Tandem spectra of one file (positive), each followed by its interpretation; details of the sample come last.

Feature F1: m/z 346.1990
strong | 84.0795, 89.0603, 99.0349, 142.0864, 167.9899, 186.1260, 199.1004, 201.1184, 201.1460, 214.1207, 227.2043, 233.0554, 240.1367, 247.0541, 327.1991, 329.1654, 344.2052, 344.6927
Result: Ion formula probably C15H28N3O6+. The call may need more than this one scan. Some main peaks are unassigned, so the spectrum may be mixed. Eluted at 0.9 min.

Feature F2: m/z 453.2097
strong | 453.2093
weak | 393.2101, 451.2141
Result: Composition C18H38KO10+; not identified further. Another ion of the same compound would help confirm this. Eluted at 0.9 min.

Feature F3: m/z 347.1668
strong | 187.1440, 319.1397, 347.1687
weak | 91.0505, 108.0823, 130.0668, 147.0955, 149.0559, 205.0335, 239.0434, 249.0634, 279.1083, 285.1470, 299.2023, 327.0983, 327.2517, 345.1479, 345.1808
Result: By mass alone: 108.0823 C7H10N+. Formula: undetermined. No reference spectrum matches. Eluted at 1.2 min.

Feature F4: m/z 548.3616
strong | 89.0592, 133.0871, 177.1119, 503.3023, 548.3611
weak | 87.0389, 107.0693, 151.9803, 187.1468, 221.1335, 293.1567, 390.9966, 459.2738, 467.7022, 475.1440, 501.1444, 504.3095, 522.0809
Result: Likely formula C24H50O12 ([M+NH4]+, ion C24H54NO12+). Eluted at 1.9 min.
Peak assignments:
89.0592 C4H9O2+
107.0693 C4H11O3+
133.0871 C6H13O3+
177.1119 C8H17O4+
187.1468 C14H19+
221.1335 C17H17+
503.3023 C22H47O12+ loss of C2H7N
548.3611 C24H54NO12+ (precursor)
Chance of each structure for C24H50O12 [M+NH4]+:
CCOCCOCCOCCOCCOCCOCCOCCOCCOCCOCCOCCO (in silico) 0.17
other 0.83

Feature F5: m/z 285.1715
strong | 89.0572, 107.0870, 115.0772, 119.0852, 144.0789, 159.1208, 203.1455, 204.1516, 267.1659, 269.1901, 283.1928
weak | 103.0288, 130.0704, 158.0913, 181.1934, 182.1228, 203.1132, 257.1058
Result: Ion formula probably C15H25O5+. Another ion of the same compound would help confirm this. Some main peaks are unassigned, so the spectrum may be mixed. Eluted at 2.3 min.

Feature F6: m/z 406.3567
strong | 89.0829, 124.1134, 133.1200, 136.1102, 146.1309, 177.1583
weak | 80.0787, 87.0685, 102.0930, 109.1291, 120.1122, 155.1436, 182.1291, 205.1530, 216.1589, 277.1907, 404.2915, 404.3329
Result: By mass alone: 124.1134 C8H14N+, 120.1122 C4H14N3O+. Formula: undetermined. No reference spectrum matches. Eluted at 2.5 min.

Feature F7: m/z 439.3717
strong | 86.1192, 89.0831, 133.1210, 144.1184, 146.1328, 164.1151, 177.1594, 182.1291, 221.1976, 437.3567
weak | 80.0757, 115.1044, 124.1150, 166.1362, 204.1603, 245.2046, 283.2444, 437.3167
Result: By mass alone: 133.1210 C7H17O2+. Formula: undetermined. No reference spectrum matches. Eluted at 2.6 min.

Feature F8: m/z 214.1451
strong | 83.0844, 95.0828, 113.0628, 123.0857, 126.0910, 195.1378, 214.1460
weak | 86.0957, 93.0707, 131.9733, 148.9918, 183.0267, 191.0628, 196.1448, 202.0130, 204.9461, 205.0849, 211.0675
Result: Composition C11H20NO3+; not identified further. This scan alone may not settle the call. Eluted at 2.6 min.

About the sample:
Organism: Homo sapiens
Acquired on: maXis
Sample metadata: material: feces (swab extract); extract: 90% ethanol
Dataset: AMG 500 09202016
